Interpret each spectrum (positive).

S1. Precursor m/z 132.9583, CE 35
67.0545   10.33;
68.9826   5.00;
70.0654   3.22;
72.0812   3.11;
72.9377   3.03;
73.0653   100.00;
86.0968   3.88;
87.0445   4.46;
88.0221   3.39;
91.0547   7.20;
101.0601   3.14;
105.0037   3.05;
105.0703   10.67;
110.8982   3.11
Unknown. It comes off at 8 s.

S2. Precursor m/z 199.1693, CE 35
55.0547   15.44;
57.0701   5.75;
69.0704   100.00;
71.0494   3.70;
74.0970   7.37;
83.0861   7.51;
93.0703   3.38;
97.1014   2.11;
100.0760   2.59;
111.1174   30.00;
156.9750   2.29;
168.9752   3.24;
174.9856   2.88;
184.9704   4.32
Ion C12H23O2+, likely [M+H]+ of C12H22O2; structure open. It comes off at 7 s.
Peak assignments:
  55.0547 C4H7+ loss of C8H16O2
  57.0701 C4H9+ loss of C8H14O2
  69.0704 C5H9+ loss of C7H14O2
  83.0861 C6H11+ loss of C6H12O2
  111.1174 C8H15+ loss of C4H8O2

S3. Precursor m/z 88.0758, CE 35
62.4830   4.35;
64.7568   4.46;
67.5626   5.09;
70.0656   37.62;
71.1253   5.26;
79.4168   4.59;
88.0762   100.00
Ion C4H10NO+, likely [M+H]+ of C4H9NO; structure open. A better scan would help confirm this. It comes off at 16 s.
Ranked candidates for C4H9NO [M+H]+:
  0.24 2-(1-Aziridinyl)ethanol, OCCN1CC1
  0.04 (1-methylaziridin-2-yl)methanol, CN1CC1CO
  0.03 1-(methylamino)prop-2-en-1-ol, C=CC(O)NC
  0.69 something else
Peak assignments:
  70.0656 C4H8N+ loss of H2O
  88.0762 C4H10NO+ precursor

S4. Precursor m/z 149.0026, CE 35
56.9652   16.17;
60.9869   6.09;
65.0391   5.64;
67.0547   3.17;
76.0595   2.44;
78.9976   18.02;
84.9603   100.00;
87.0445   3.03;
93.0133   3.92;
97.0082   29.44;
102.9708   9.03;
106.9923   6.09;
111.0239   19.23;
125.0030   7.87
Probably not a sample metabolite as such: calcium adduct ion, CaC5H5N2O+. The spectrum may be mixed. It comes off at 8 s.

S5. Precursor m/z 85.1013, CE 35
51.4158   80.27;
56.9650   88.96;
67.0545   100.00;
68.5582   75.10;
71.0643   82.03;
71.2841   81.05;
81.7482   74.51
Tentative composition C6H13+. Much of the strong signal is not assigned to this ion. The spectrum may be mixed. It comes off at 13 s.

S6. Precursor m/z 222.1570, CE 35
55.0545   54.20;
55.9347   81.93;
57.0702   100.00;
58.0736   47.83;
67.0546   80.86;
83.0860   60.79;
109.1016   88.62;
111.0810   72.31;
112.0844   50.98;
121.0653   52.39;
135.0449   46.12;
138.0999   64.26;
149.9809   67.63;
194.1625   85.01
Composition C14H21O2+; not identified further. The selected precursor is its M+1 isotope peak. It comes off at 13 s.

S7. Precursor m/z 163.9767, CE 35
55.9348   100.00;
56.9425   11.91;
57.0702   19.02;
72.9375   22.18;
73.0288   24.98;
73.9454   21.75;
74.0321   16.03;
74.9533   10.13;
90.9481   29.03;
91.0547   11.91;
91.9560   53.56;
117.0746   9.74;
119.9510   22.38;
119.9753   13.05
Reads as inorganic or metal-containing ion. It comes off at 13 s.

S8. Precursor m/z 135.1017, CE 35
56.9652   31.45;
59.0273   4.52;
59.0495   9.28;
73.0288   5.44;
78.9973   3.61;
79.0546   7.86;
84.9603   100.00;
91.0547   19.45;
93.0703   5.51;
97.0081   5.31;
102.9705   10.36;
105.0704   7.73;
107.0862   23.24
Tentative composition C6H15O3+. Much of the strong signal is not assigned to this ion. The spectrum may be mixed. It comes off at 8 s.

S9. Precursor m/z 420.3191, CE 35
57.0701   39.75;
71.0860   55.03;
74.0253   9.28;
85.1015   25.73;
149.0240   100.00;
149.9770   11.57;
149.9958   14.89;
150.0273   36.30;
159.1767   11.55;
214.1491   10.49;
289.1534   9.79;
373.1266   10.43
Tentatively Diisononyl phthalate, CC(C)CCCCCCOC(=O)c1ccccc1C(=O)OCCCCCCC(C)C or a related isomer (C26H42O4, [M+H]+). The selected precursor is its M+1 isotope peak. It comes off at 17 s.

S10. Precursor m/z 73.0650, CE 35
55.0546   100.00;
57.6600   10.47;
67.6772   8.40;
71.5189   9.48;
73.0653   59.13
Composition C4H9O+; not identified further. A better scan would help confirm this. It comes off at 9 s.
Ranked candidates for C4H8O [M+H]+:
  0.13 2-methylpropanal, CC(C)C=O
  0.07 Butanone, CCC(C)=O
  0.03 Butanal, CCCC=O
  0.77 something else
Peak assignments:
  55.0546 C4H7+ loss of H2O
  73.0653 C4H9O+ precursor

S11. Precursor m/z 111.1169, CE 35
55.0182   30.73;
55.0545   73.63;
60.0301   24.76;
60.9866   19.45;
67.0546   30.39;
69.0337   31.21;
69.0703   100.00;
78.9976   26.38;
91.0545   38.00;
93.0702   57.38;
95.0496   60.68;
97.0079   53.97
Composition C8H15+; not identified further. It comes off at 10 s.

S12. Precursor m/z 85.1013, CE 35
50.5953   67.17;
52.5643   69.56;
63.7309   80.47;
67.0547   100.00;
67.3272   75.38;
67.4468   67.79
Tentative composition C6H13+. A better scan would help confirm this. Much of the strong signal is not assigned to this ion. The spectrum may be mixed. It comes off at 5 s.

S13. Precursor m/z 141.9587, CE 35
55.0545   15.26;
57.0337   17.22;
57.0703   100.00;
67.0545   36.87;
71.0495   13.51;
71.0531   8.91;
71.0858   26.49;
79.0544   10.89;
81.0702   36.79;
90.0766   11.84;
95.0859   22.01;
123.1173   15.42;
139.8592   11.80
No annotation. It comes off at 18 s.

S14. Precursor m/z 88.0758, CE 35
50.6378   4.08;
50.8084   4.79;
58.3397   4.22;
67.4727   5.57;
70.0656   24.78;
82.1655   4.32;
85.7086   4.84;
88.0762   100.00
Composition C4H10NO+; not identified further. A better scan would help confirm this. It comes off at 7 s.

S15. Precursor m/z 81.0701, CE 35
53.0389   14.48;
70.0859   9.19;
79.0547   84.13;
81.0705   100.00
Composition C6H9+; not identified further. It comes off at 12 s.

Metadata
Source: Vibrio cholerae
Instrument: Thermo Fusion Orbitrap
Genotype: wild type
Method: rp pos
Material: bacterial cells
Strain: N16961 background
This injection: sample source: Bacterial origin
Study: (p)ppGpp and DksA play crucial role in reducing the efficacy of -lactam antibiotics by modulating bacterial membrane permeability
